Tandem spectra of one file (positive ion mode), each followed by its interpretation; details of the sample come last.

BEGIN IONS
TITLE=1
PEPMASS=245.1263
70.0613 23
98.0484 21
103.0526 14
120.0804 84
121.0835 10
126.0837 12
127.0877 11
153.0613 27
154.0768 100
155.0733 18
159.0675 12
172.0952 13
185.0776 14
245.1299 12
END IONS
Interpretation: Tentatively cyclo(L-Phe-D-Pro), O=C1NC(Cc2ccccc2)C(=O)N2CCCC12 or a related isomer (C14H16N2O2, [M+H]+). RT = 2.4 min.
Structure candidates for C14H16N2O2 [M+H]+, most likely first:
  cyclo(L-Phe-D-Pro), O=C1NC(Cc2ccccc2)C(=O)N2CCCC12: 0.33
  other: 0.67

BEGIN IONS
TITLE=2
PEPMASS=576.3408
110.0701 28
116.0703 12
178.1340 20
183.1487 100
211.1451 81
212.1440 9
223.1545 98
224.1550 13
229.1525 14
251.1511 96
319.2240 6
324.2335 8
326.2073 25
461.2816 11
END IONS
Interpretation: Ion formula probably C29H46N5O7+. This ion alone may not settle the call. RT = 2.6 min

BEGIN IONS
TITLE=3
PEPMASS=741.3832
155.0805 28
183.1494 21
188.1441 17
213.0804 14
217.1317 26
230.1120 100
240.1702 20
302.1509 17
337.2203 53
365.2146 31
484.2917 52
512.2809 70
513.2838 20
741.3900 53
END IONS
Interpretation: Ion formula probably C37H53N6O10+. This ion alone may not settle the call. RT = 2.6 min

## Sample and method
Species: Pseudomonas aeruginosa
MS platform: microTOF LC
Extract: ethyl acetate/methanol
Strain: PA14
Genotype: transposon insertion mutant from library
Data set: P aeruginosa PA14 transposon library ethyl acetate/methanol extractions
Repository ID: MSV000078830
